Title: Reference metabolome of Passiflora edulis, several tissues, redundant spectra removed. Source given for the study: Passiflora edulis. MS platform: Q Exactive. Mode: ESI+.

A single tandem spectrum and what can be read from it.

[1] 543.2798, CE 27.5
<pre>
55.055 (9) "C4H7+"
67.055 (9) "C5H7+"
69.034 (6) "C4H5O+"
69.071 (5) "C5H9+"
70.041 (100)
79.055 (7) "C6H7+"
81.034 (8) "C5H5O+"
81.071 (9) "C6H9+"
83.086 (7) "C6H11+"
85.029 (9) "C4H5O2+"
91.055 (8) "C7H7+"
93.070 (8) "C7H9+"
95.086 (6) "C7H11+"
97.029 (7) "C5H5O2+"
105.070 (7) "C8H9+"
109.029 (5) "C6H5O2+"
119.086 (5) "C9H11+"
127.039 (5) "C6H7O3+"
243.102 (5) "C15H15O3+"
307.116 (5)
325.128 (20)
525.269 (12) "C27H41O10+ (H2O lost)"
</pre>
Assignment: Ion formula probably C27H43O11+. (p = 0.61)
